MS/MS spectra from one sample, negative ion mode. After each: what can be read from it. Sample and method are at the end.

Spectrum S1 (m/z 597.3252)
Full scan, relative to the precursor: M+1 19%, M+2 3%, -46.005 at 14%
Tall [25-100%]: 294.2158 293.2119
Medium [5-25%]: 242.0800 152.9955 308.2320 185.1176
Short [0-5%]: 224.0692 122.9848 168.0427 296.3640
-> Tentative composition C27H51NO11P-. What was isolated is the M+1 isotope of that ion. Retention time: 1.0 min. Energy setting: 30.

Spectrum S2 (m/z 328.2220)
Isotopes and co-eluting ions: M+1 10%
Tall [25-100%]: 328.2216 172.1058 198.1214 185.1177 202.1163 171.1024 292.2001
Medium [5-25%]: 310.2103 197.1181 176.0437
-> Composition C18H31O5-; not identified further. What was isolated is the M+1 isotope of that ion. Retention time: 1.1 min. Energy setting: 30.

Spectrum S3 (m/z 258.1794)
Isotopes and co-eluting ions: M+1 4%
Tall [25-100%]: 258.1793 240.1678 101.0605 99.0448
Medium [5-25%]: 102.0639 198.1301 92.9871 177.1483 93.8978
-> Tentative composition C14H25O4-. What was isolated is the M+1 isotope of that ion. Retention time: 1.1 min. Energy setting: 30.

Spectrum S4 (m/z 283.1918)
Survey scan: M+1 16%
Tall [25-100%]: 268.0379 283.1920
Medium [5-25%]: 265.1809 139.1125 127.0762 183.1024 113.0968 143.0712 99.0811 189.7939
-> Composition C16H27O4-; not identified further. Retention time: 1.1 min. Energy setting: 30.

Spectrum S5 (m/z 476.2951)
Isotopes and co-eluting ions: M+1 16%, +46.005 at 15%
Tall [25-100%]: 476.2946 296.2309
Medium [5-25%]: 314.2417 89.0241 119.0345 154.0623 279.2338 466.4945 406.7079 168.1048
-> Composition C24H43O9-; not identified further. What was isolated is the M+1 isotope of that ion. Retention time: 1.1 min. Energy setting: 30.

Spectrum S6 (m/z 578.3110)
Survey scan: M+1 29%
Tall [25-100%]: 293.2122 [C18H29O3-]
Medium [5-25%]: 518.2889 [C25H45NO8P- loss of C2H4O2] 307.2281 [C19H31O3-]
Short [0-5%]: 242.0799
-> Tentatively the lipid LPC 18:3;O (C26H48NO8P, [M+HCOO]-). Retention time: 1.1 min. Energy setting: 30.

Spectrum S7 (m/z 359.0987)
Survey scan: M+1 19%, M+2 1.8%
Tall [25-100%]: 151.0400 [C8H7O3-]
Medium [5-25%]: 313.2390 171.1017 [C9H15O3-]
Short [0-5%]: 154.0617 286.0398 281.0200 243.2731 161.1541 254.2962 150.8573
-> Composition C15H19O10-; not identified further. This scan alone may not settle the call. Retention time: 1.1 min. Energy setting: 30.

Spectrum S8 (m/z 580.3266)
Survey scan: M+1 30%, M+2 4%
Tall [25-100%]: 295.2279 [C18H31O3-] 520.3045 [C25H47NO8P- loss of C2H4O2]
Medium [5-25%]: 277.2174 [C18H29O2-]
Short [0-5%]: 171.1026 [C9H15O3-] 242.0800 154.0623
-> Tentatively the lipid LPC 18:2;O (C26H50NO8P, [M+HCOO]-). Retention time: 1.1 min. Energy setting: 30.

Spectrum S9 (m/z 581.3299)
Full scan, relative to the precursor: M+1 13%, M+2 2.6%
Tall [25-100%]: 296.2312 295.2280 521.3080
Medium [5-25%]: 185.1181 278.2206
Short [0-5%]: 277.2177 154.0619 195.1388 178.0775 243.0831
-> Composition C27H51NO10P-; not identified further. What was isolated is the M+1 isotope of that ion. Retention time: 1.1 min. Energy setting: 30.

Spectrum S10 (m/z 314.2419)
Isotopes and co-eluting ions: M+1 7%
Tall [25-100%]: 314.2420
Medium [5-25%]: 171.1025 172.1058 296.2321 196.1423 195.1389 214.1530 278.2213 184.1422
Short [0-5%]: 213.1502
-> Composition C18H33O4-; not identified further. What was isolated is the M+1 isotope of that ion. Retention time: 1.1 min. Energy setting: 30.

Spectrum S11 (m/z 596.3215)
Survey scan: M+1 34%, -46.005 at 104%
Tall [25-100%]: 293.2122 [C18H29O3-]
Medium [5-25%]: 152.9955 [C3H6O5P-] 242.0799 [C7H17NO6P-] 168.0424 [C4H11NO4P-] 307.2276 [C19H31O3-]
Short [0-5%]: 224.0687 [C7H15NO5P-] 223.1344 185.1179
-> Tentative composition C27H51NO11P-. Likely class: Glycerophospholipids. Retention time: 1.1 min. Energy setting: 30.

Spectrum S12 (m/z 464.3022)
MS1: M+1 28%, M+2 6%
Tall [25-100%]: 464.3020 [C26H42NO6- precursor] 151.0399 [C8H7O3-] 152.0433
Medium [5-25%]: 89.0243 [C3H5O3-] 312.2258
Short [0-5%]: 154.0621 311.2233 [C18H31O4-] 348.6591 144.1241 110.8406
-> Tentatively glycocholic acid, CC(CCC(=O)NCC(=O)O)C1CCC2C3C(O)CC4CC(O)CCC4(C)C3CC(O)C12C or a related isomer (C26H43NO6, [M-H]-). This scan alone may not settle the call. Retention time: 1.2 min. Energy setting: 30.
Ranked candidates for C26H43NO6 [M-H]-: glycocholic acid, CC(CCC(=O)NCC(=O)O)C1CCC2C3C(O)CC4CC(O)CCC4(C)C3CC(O)C12C (0.10); glycohyocholic acid, CC(CCC(=O)NCC(=O)O)C1CCC2C3C(O)C(O)C4CC(O)CCC4(C)C3CCC12C (0.04); other (0.86)

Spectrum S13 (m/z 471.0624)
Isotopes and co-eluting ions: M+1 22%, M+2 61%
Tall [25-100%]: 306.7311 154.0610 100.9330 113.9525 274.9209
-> Reads as inorganic or metal-containing ion. Retention time: 1.2 min. Energy setting: 30.

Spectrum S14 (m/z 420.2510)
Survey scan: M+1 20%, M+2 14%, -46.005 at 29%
Tall [25-100%]: 374.2450 [C21H32N3O3- loss of CH2O2]
Medium [5-25%]: 238.0145
Short [0-5%]: 367.4240 181.2165 224.9703 113.0573 244.8937 221.1707 151.0245 198.9237
-> Composition C22H34N3O5-; not identified further. This scan alone may not settle the call. Retention time: 1.2 min. Energy setting: 30.

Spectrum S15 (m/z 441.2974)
Tall [25-100%]: 395.2438 [C22H35O6- loss of CH6N2]
Medium [5-25%]: 277.1809 [C17H25O3-] 441.2964 [C23H41N2O6- precursor] 177.0768 [C7H13O5-] 127.0511 [C5H7N2O2-] 145.0617 [C5H9N2O3-]
Short [0-5%]: 147.0657 [C6H11O4-] 135.0659 [C5H11O4-]
-> Ion C23H41N2O6-, likely [M-H]- of C23H42N2O6; structure open. Likely class: Carboxylic acids and derivatives. This scan alone may not settle the call. The spectrum may be mixed. Retention time: 1.2 min. Energy setting: 30.

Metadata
Organism: Helicoverpa armigera
Instrument: Thermo Fusion Tribrid Orbitrap
Sample: material: whole larvae; time: late response (48 h); treatment: artificial diet with rCanPI-7 protease inhibitor; method: negative mode; medium: artificial diet; sample source: Late
Project: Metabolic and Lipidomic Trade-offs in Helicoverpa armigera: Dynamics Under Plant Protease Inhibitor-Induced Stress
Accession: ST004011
